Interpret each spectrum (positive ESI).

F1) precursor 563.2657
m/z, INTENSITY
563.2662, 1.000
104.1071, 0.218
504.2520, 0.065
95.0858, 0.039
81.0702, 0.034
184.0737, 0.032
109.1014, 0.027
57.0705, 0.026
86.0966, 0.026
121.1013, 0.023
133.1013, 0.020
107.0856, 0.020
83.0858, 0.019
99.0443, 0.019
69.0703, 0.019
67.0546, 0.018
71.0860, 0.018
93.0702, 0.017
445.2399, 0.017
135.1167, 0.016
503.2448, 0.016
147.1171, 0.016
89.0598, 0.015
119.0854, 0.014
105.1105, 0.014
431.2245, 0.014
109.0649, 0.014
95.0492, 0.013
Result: Small ions: 147.1171 C11H15+, 135.1167 C10H15+, 119.0854 C9H11+, 109.1014 C8H13+, 107.0856 C8H11+, 104.1071 C5H14NO+, 95.0858 C7H11+, 93.0702 C7H9+, 89.0598 C4H9O2+, 86.0966 C5H12N+, 83.0858 C6H11+, 81.0702 C6H9+, 71.0860 C5H11+, 69.0703 C5H9+, 67.0546 C5H7+, 57.0705 C4H9+. Often a marker: 104.1071 (choline); isomers are possible. RT = 5.7 min

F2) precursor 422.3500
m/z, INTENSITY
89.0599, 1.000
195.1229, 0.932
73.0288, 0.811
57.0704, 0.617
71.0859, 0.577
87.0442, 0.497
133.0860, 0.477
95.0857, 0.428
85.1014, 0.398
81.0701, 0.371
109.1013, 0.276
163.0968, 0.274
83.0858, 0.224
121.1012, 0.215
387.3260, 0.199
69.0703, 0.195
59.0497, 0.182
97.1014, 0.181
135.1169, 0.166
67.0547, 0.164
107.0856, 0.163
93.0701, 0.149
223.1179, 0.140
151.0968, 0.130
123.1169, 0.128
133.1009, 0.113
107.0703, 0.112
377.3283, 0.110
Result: Ion C22H48NO6+, likely [M+NH4]+ of C22H44O6; structure open. Class: Carboxylic acids and derivatives. Confidence 0.84. RT = 5.7 min.
Chance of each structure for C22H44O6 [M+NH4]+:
- CCCCCCCCCCCCCOCCOCCOCCOCCOC=O (in silico) (20%)
- other (80%)
Annotated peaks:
- 57.0704 C4H9+
- 59.0497 C3H7O+
- 67.0547 C5H7+
- 69.0703 C5H9+
- 71.0859 C5H11+
- 73.0288 C3H5O2+
- 81.0701 C6H9+
- 83.0858 C6H11+
- 85.1014 C6H13+
- 87.0442 C4H7O2+
- 93.0701 C7H9+
- 95.0857 C7H11+
- 97.1014 C7H13+
- 107.0703 C4H11O3+
- 107.0856 C8H11+
- 109.1013 C8H13+
- 123.1169 C9H15+
- 135.1169 C10H15+
- 151.0968 C6H15O4+
- 163.0968 C7H15O4+
- 195.1229 C8H19O5+
- 223.1179 C9H19O6+
- 377.3283 C21H45O5+ loss of CH3NO

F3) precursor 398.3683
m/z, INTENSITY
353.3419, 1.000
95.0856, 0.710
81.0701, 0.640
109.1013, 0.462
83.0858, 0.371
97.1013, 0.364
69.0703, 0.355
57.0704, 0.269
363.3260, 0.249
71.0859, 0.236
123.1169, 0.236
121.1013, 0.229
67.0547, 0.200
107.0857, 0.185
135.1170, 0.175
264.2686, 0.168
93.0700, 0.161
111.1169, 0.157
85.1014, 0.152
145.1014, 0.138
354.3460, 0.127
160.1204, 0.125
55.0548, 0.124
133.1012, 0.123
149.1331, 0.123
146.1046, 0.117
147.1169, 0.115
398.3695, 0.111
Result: Small ions: 149.1331 C11H17+, 147.1169 C11H15+, 145.1014 C11H13+, 135.1170 C10H15+, 123.1169 C9H15+, 111.1169 C8H15+, 109.1013 C8H13+, 107.0857 C8H11+, 97.1013 C7H13+, 95.0856 C7H11+, 93.0700 C7H9+, 85.1014 C6H13+, 83.0858 C6H11+, 81.0701 C6H9+, 71.0859 C5H11+, 69.0703 C5H9+, 67.0547 C5H7+, 57.0704 C4H9+, 55.0548 C4H7+. RT = 5.7 min

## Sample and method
Source: Homo sapiens
Mass spectrometer: Q Exactive
Extract: ethanol-water (9:1)
Method: C18 positive ESI, Q Exactive
Clinical group: healthy
Material: oral cavity
Data set: Amerindians UrbanizationGradient
Keywords: feces, urine, skin, urban
